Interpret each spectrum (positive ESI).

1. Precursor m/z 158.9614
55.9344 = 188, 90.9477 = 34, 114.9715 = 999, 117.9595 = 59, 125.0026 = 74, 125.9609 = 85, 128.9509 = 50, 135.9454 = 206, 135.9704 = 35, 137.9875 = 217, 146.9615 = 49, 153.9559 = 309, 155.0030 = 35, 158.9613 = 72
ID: Reads as inorganic or metal-containing ion. RT 6.4 min.

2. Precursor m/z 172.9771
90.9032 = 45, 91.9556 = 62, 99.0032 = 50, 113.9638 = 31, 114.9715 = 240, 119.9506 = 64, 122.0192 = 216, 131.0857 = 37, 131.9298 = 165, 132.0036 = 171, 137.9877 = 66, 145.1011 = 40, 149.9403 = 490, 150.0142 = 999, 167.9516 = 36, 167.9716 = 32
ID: Reads as inorganic or metal-containing ion. RT 6.4 min.

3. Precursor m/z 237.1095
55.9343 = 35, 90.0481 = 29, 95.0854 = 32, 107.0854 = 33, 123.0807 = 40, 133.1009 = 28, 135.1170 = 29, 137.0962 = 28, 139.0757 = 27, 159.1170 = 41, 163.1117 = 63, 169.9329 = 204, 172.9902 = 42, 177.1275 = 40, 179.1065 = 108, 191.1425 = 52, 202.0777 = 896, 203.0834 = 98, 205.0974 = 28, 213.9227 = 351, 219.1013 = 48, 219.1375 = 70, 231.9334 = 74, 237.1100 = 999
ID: Ion formula probably C11H18NaO4+. Another ion of the same compound would help confirm this. RT 6.4 min.

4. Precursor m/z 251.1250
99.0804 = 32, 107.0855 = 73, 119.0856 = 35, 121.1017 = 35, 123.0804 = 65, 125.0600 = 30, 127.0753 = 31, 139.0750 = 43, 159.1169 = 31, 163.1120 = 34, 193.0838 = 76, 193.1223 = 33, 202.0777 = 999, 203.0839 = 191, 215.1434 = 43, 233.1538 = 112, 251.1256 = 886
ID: Ion formula probably C12H20NaO4+. Another ion of the same compound would help confirm this. RT 6.4 min.

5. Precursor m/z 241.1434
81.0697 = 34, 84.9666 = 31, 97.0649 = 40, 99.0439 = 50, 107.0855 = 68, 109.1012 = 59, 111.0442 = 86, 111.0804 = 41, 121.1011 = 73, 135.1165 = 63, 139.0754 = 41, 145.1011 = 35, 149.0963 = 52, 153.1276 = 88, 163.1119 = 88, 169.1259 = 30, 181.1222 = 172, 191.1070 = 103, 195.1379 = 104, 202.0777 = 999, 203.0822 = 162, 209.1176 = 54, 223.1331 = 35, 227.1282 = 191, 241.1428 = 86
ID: Likely formula C13H20O4 ([M+H]+, ion C13H21O4+). Some main peaks are unassigned, so the spectrum may be mixed. RT 6.4 min.

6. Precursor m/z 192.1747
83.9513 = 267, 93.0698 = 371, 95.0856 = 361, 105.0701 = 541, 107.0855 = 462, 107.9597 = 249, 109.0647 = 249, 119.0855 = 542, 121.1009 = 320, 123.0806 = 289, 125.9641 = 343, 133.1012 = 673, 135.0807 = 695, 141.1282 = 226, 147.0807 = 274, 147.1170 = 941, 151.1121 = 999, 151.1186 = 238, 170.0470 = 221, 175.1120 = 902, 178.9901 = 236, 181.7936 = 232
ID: Ion formula probably C13H22N+. This spectrum alone may not be enough to confirm it. Some main peaks are unassigned, so the spectrum may be mixed. RT 6.5 min.

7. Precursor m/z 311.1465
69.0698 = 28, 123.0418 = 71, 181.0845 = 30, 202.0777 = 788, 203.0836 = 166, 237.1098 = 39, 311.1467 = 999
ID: Ion formula probably C14H24NaO6+. This spectrum alone may not be enough to confirm it. RT 6.5 min.

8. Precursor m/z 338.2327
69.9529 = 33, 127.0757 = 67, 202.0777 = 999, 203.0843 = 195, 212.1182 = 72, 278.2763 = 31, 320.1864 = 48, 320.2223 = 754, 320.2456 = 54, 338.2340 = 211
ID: Precursor loses H2O to 320.2223. Small ions: 127.0757 C7H11O2+. RT 6.5 min.

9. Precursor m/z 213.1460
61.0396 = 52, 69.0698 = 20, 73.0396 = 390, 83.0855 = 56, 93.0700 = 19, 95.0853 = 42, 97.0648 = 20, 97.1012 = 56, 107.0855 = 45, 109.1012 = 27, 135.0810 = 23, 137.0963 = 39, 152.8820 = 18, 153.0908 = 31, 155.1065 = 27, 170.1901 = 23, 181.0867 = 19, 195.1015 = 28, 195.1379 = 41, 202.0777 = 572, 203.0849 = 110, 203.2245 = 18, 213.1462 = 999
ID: Ion formula C10H22NaO3+; adduct and structure open. Another ion of the same compound would help confirm this. RT 6.5 min.

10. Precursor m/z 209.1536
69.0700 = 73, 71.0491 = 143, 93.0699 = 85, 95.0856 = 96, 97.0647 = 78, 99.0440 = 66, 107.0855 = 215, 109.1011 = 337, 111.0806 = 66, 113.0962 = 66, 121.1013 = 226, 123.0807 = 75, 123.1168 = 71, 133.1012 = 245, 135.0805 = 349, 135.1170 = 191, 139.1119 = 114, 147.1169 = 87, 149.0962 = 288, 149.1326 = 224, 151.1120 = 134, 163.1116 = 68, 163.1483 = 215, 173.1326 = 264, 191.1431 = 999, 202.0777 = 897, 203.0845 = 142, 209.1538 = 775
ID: Likely formula C13H20O2 ([M+H]+, ion C13H21O2+). RT 6.5 min.
Peaks:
69.0700: C5H9+ (C8H12O2 lost)
71.0491: C4H7O+ (C9H14O lost)
93.0699: C7H9+ (C6H12O2 lost)
95.0856: C7H11+ (C6H10O2 lost)
97.0647: C6H9O+ (C7H12O lost)
99.0440: C5H7O2+ (C8H14 lost)
107.0855: C8H11+ (C5H10O2 lost)
109.1011: C8H13+ (C5H8O2 lost)
111.0806: C7H11O+ (C6H10O lost)
113.0962: C7H13O+ (C6H8O lost)
121.1013: C9H13+ (C4H8O2 lost)
123.0807: C8H11O+ (C5H10O lost)
123.1168: C9H15+ (C4H6O2 lost)
133.1012: C10H13+ (C3H8O2 lost)
135.0805: C9H11O+ (C4H10O lost)
135.1170: C10H15+ (C3H6O2 lost)
139.1119: C9H15O+ (C4H6O lost)
147.1169: C11H15+ (C2H6O2 lost)
149.0962: C10H13O+ (C3H8O lost)
149.1326: C11H17+ (C2H4O2 lost)
151.1120: C10H15O+ (C3H6O lost)
163.1116: C11H15O+ (C2H6O lost)
163.1483: C12H19+ (CH2O2 lost)
173.1326: C13H17+ (2 H2O lost)
191.1431: C13H19O+ (H2O lost)
209.1538: C13H21O2+ precursor

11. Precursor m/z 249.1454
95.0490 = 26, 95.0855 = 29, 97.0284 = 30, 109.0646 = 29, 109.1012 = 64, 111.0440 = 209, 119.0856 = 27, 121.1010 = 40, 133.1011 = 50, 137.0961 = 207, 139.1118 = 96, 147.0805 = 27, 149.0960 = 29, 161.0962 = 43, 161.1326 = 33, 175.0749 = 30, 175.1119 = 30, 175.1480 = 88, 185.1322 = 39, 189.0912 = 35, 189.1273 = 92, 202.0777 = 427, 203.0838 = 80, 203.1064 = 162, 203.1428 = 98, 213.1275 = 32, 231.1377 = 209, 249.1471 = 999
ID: Small ions: 139.1118 C9H15O+, 137.0961 C9H13O+, 121.1010 C9H13+, 111.0440 C6H7O2+, 109.1012 C8H13+, 109.0646 C7H9O+, 97.0284 C5H5O2+, 95.0855 C7H11+, 95.0490 C6H7O+. RT 6.5 min.

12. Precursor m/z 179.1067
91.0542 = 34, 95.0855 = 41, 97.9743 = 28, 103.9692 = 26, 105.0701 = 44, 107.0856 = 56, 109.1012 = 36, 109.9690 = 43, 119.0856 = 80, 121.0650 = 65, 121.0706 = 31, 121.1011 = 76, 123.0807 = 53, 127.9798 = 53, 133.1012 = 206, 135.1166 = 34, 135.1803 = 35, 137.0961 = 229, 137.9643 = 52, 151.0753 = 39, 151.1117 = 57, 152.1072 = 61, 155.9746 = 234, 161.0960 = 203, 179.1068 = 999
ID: Ion formula C11H15O2+; adduct and structure open. RT 6.5 min.
Peaks:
91.0542: C7H7+ (C4H8O2 lost)
95.0855: C7H11+ (C4H4O2 lost)
105.0701: C8H9+ (C3H6O2 lost)
107.0856: C8H11+ (C3H4O2 lost)
109.1012: C8H13+ (C3H2O2 lost)
119.0856: C9H11+ (C2H4O2 lost)
121.0650: C8H9O+ (C3H6O lost)
121.1011: C9H13+ (C2H2O2 lost)
123.0807: C8H11O+ (C3H4O lost)
133.1012: C10H13+ (CH2O2 lost)
135.1166: C10H15+ (CO2 lost)
137.0961: C9H13O+ (C2H2O lost)
151.0753: C9H11O2+ (C2H4 lost)
151.1117: C10H15O+ (CO lost)
161.0960: C11H13O+ (H2O lost)
179.1068: C11H15O2+ precursor

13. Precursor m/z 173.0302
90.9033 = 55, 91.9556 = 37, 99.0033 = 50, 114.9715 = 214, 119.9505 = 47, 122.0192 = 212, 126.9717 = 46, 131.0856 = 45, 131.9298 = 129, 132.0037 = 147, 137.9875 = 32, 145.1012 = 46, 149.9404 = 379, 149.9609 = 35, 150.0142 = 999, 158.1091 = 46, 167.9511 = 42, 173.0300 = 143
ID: Reads as inorganic or metal-containing ion. This scan alone may not settle the call. RT 6.5 min.

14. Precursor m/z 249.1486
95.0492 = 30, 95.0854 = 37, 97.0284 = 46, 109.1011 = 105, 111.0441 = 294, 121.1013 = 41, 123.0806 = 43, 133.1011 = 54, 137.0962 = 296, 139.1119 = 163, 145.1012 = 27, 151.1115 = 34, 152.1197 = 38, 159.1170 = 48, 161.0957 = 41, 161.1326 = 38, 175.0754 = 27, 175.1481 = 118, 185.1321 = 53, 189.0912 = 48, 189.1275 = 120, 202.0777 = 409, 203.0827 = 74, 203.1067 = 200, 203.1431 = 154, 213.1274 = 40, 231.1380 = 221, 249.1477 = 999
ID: Likely formula C15H20O3 ([M+H]+, ion C15H21O3+). RT 6.5 min.
Peaks:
95.0492: C6H7O+ (C9H14O2 lost)
95.0854: C7H11+ (C8H10O3 lost)
97.0284: C5H5O2+ (C10H16O lost)
109.1011: C8H13+ (C7H8O3 lost)
111.0441: C6H7O2+ (C9H14O lost)
121.1013: C9H13+ (C6H8O3 lost)
123.0806: C8H11O+ (C7H10O2 lost)
133.1011: C10H13+ (C5H8O3 lost)
137.0962: C9H13O+ (C6H8O2 lost)
139.1119: C9H15O+ (C6H6O2 lost)
145.1012: C11H13+ (C4H8O3 lost)
151.1115: C10H15O+ (C5H6O2 lost)
159.1170: C12H15+ (C3H6O3 lost)
161.0957: C11H13O+ (C4H8O2 lost)
161.1326: C12H17+ (C3H4O3 lost)
175.0754: C11H11O2+ (C4H10O lost)
175.1481: C13H19+ (C2H2O3 lost)
185.1321: C14H17+ (CH2O2 + H2O lost)
189.0912: C12H13O2+ (C3H8O lost)
189.1275: C13H17O+ (C2H4O2 lost)
203.1067: C13H15O2+ (C2H6O lost)
203.1431: C14H19O+ (CH2O2 lost)
213.1274: C15H17O+ (2 H2O lost)
231.1380: C15H19O2+ (H2O lost)
249.1477: C15H21O3+ precursor

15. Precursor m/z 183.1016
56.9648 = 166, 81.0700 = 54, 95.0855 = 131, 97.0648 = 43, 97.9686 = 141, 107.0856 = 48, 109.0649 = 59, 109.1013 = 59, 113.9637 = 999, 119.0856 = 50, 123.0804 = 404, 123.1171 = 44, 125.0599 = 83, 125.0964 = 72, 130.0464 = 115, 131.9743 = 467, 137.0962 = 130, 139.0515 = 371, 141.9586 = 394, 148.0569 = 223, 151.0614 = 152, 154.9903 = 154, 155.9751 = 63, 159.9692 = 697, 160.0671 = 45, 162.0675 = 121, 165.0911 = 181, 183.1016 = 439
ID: Ion formula C10H15O3+; adduct and structure open. This scan alone may not settle the call. Some main peaks are unassigned, so the spectrum may be mixed. RT 6.6 min.

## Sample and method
Listed for the study as a whole: Synechococcus, environmental samples
Instrument: Orbitrap Exploris 480
Method: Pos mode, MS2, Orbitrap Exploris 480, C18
Material: algal extract only
Title: DOM Interlab Ring Trial LCMS - Lab 26
